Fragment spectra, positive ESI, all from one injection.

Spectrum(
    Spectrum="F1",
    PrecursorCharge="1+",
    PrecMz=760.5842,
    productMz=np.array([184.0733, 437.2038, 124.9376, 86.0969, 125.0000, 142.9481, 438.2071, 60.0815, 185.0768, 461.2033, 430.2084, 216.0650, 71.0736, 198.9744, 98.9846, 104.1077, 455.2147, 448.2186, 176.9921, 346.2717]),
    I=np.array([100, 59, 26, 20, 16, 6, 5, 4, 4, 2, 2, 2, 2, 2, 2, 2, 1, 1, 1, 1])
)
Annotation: C42H83NO8P+; most likely C42H82NO8P as [M+H]+. No structure assigned. Class: Glycerophospholipids. The spectrum may be mixed. Observed at 630 s. Energy setting: 40.
Fragment ions: 184.0733: C5H15NO4P+ | 125.0000: C2H6O4P+ | 86.0969: C5H12N+

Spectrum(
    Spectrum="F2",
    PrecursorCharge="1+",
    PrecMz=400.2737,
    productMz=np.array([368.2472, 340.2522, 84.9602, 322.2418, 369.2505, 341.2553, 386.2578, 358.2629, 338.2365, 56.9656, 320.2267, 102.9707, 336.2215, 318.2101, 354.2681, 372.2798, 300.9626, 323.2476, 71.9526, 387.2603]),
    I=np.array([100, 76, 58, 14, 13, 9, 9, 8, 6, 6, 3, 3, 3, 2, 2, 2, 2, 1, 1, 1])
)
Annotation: Losses from the precursor: CH4O to 368.2472, C2H4O2 to 340.2522. Observed at 630 s. Energy setting: 40.

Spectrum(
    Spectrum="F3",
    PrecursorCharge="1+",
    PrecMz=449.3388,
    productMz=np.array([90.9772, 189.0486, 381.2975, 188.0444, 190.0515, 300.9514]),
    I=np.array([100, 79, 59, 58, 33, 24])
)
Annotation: Ion formula C29H46NaO2+; adduct and structure open. Another ion of the same compound would help confirm this. Observed at 631 s. Energy setting: 40.

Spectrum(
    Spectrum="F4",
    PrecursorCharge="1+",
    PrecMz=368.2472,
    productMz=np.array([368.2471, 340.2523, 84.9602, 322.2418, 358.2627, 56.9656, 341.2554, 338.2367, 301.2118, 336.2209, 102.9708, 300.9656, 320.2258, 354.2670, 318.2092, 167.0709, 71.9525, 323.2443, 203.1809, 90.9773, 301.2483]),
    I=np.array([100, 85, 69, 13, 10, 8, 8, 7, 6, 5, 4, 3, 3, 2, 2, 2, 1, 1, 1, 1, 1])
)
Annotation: Losses from the precursor: CO to 340.2523, CH2O2 to 322.2418. Observed at 630 s. Energy setting: 40.

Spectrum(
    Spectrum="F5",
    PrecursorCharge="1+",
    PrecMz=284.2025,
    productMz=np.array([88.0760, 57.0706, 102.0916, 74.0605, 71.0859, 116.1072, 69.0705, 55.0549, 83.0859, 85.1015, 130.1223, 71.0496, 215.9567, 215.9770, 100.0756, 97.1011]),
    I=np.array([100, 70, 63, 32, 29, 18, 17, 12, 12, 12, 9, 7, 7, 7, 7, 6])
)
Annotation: Tentative composition C19H26NO+. The call may need more than this one scan. The spectrum may be mixed. Observed at 633 s. Energy setting: 40.
Fragment ions: 130.1223: C7H16NO+ | 116.1072: C6H14NO+ | 102.0916: C5H12NO+ | 100.0756: C5H10NO+ | 97.1011: C7H13+ | 88.0760: C4H10NO+ | 85.1015: C6H13+ | 83.0859: C6H11+ | 74.0605: C3H8NO+ | 71.0859: C5H11+ | 71.0496: C4H7O+ | 69.0705: C5H9+ | 57.0706: C4H9+ | 55.0549: C4H7+
Structure candidates for C19H25NO [M+H]+, most likely first: 3-methyl-2-[(E)-non-2-enyl]-1H-quinolin-4-one, CCCCCCC=CCc1[nH]c2ccccc2c(=O)c1C, p=0.28 | 2-methyl-3-[(E)-non-1-enyl]-1H-quinolin-4-one, CCCCCCCC=Cc1c(C)[nH]c2ccccc2c1=O, p=0.05 | not listed, p=0.67

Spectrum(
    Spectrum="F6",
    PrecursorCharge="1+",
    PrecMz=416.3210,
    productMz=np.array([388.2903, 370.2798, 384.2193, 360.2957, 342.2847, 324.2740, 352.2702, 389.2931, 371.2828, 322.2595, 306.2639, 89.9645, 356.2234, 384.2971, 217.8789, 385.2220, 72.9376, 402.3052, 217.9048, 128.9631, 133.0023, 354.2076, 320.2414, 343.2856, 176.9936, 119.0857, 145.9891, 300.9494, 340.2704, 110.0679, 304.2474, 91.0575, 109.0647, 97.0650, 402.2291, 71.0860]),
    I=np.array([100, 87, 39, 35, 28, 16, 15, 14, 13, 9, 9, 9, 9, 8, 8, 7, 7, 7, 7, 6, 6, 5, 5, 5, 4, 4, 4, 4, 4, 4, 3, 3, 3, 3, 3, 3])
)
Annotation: Losses from the precursor: C2H4 to 388.2903, C2H6O to 370.2798. Observed at 633 s. Energy setting: 40.

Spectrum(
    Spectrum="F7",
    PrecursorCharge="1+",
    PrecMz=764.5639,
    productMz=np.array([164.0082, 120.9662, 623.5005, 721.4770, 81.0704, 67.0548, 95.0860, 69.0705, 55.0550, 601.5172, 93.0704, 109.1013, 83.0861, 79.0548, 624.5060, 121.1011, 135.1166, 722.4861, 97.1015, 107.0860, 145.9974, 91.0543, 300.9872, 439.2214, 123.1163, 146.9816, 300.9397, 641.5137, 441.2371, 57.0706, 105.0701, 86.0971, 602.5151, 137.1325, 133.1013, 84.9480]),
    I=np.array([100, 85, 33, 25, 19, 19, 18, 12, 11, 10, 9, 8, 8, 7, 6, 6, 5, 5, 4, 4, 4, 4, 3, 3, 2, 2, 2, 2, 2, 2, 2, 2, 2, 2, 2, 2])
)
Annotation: Low-mass fragments fit 135.1166 C10H15+, 121.1011 C9H13+, 109.1013 C8H13+, 95.0860 C7H11+, 93.0704 C7H9+, 83.0861 C6H11+, 81.0704 C6H9+, 79.0548 C6H7+, 69.0705 C5H9+, 67.0548 C5H7+, 55.0550 C4H7+. The spectrum may be mixed. Observed at 632 s. Energy setting: 40.

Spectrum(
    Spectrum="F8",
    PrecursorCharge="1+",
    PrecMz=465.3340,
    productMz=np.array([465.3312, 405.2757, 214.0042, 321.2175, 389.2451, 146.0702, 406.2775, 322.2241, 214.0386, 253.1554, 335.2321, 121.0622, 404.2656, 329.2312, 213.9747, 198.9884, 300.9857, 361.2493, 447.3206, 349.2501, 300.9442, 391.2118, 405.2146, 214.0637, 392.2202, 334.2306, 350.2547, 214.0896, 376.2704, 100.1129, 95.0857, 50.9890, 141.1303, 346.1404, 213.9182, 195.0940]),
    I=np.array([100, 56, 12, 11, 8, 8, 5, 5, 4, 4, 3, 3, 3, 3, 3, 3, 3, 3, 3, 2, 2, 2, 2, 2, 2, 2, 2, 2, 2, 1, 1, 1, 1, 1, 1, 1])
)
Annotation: No confident match or formula. Observed at 632 s. Energy setting: 40.

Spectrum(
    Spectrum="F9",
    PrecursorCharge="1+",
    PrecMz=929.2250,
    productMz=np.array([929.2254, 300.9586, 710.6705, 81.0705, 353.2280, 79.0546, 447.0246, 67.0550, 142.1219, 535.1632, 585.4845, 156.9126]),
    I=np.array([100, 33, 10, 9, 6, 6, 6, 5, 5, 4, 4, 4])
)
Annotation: Low-mass fragments fit 81.0705 C6H9+, 79.0546 C6H7+, 67.0550 C5H7+. Observed at 630 s. Energy setting: 40.

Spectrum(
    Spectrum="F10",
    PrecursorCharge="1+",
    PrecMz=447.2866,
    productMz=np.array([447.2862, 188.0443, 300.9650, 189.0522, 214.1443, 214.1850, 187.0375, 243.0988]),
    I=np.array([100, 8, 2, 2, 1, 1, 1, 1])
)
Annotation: C28H40NaO3+; most likely C28H40O3 as [M+Na]+. No structure assigned. Class: Prenol lipids. Observed at 633 s. Energy setting: 40.
Fragment ions: 447.2862: precursor | 243.0988: C13H16NaO3+ | 189.0522: C9H10NaO3+ | 188.0443: C9H9NaO3+• | 187.0375: C9H8NaO3+
Structure candidates for C28H40O3 [M+Na]+, most likely first: COC1=CC(=O)C(C)=C(CC=C(C)CCC=C(C)CCC=C(C)CCC=C(C)C)C1=O, p=0.26 | not listed, p=0.74

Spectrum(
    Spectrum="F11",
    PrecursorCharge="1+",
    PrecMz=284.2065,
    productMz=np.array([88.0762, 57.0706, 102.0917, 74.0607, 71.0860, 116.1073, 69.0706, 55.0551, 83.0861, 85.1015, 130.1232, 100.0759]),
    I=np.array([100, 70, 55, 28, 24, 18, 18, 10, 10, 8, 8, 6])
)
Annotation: Tentative composition C12H30NO6+. The call may need more than this one scan. The spectrum may be mixed. Observed at 633 s. Energy setting: 40.
Fragment ions: 85.1015: C6H13+ | 83.0861: C6H11+ | 71.0860: C5H11+ | 69.0706: C5H9+ | 57.0706: C4H9+ | 55.0551: C4H7+

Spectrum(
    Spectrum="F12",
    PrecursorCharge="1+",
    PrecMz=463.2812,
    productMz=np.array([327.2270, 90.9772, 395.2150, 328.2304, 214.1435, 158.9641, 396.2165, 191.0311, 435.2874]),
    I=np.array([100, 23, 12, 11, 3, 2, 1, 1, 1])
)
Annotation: Tentative composition C28H40NaO4+. Another ion of the same compound would help confirm this. The spectrum may be mixed. Observed at 634 s. Energy setting: 40.

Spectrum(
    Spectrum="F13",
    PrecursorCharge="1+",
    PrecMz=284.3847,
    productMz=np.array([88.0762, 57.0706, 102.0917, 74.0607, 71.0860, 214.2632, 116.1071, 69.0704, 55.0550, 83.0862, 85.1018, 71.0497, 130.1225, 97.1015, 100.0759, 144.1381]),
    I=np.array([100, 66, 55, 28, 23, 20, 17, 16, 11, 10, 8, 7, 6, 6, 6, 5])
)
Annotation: Low-mass fragments fit 83.0862 C6H11+, 74.0607 C3H8NO+, 71.0860 C5H11+, 71.0497 C4H7O+, 69.0704 C5H9+, 57.0706 C4H9+, 55.0550 C4H7+. The spectrum may be mixed. Observed at 631 s. Energy setting: 40.

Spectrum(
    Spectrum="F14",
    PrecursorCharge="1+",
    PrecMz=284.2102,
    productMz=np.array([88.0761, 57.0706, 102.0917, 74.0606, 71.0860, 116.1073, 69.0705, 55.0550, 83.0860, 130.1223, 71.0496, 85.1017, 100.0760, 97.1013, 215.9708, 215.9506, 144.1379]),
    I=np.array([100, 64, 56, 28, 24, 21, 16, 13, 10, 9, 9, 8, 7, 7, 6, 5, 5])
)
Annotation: Low-mass fragments fit 97.1013 C7H13+, 85.1017 C6H13+, 83.0860 C6H11+, 74.0606 C3H8NO+, 71.0860 C5H11+, 71.0496 C4H7O+, 69.0705 C5H9+, 57.0706 C4H9+, 55.0550 C4H7+. The spectrum may be mixed. Observed at 632 s. Energy setting: 40.

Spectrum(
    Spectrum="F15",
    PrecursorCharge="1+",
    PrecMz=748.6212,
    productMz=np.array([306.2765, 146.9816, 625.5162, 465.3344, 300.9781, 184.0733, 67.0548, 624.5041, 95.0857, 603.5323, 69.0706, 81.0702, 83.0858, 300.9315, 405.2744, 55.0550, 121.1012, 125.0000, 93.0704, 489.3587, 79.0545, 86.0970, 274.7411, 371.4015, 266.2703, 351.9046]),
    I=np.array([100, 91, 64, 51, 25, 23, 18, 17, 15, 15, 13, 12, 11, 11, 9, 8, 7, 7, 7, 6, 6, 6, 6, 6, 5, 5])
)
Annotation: Low-mass fragments fit 121.1012 C9H13+, 95.0857 C7H11+, 93.0704 C7H9+, 86.0970 C5H12N+, 83.0858 C6H11+, 81.0702 C6H9+, 79.0545 C6H7+, 69.0706 C5H9+, 67.0548 C5H7+, 55.0550 C4H7+. Observed at 631 s. Energy setting: 40.

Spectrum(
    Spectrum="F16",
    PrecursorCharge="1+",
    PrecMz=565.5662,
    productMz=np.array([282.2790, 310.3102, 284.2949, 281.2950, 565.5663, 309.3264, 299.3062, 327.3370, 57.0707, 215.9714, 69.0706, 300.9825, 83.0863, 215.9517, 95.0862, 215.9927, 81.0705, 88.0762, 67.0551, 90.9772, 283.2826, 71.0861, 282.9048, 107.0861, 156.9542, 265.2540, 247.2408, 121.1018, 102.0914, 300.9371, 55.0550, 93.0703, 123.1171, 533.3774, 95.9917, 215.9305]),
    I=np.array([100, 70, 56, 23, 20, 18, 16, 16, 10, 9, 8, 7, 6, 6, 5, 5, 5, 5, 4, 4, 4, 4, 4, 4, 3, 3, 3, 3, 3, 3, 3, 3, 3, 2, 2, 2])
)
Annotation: Tentative composition C36H73N2O2+. Observed at 631 s. Energy setting: 40.
Fragment ions: 565.5663: precursor | 327.3370: C20H43N2O+ | 310.3102: C20H40NO+ | 309.3264: C20H41N2+ | 299.3062: C18H39N2O+ | 284.2949: C18H38NO+ | 282.2790: C18H36NO+ | 281.2950: C18H37N2+ | 95.0862: C7H11+ | 88.0762: C4H10NO+ | 83.0863: C6H11+ | 81.0705: C6H9+ | 69.0706: C5H9+ | 67.0551: C5H7+ | 57.0707: C4H9+
Structure candidates for C36H72N2O2 [M+H]+, most likely first: N-[2-(hexadecanoylamino)ethyl]octadecanamide, CCCCCCCCCCCCCCCCCC(=O)NCCNC(=O)CCCCCCCCCCCCCCC, p=0.30 | 2-[2-(octadecanoylamino)ethyl]hexadecanamide, CCCCCCCCCCCCCCCCCC(=O)NCCC(CCCCCCCCCCCCCC)C(N)=O, p=0.08 | N-[4-(hexadecanoylamino)butyl]hexadecanamide, CCCCCCCCCCCCCCCC(=O)NCCCCNC(=O)CCCCCCCCCCCCCCC, p=0.04 | 2-[1-(octadecanoylamino)ethyl]hexadecanamide, CCCCCCCCCCCCCCCCCC(=O)NC(C)C(CCCCCCCCCCCCCC)C(N)=O, p=0.03 | not listed, p=0.55

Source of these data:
Source: Triticum aestivum
Instrument: Thermo Q Exactive HF-X Orbitrap
Sample metadata: extract: 80% methanol; material: grain; strain: Zhengmai 7698; method: positive polarity, C18; cultivar: ZM7698; chromatography: Reversed phase; Thermo Hypersil GOLD C18 (100 x 2.1mm, 1.9um)
Project: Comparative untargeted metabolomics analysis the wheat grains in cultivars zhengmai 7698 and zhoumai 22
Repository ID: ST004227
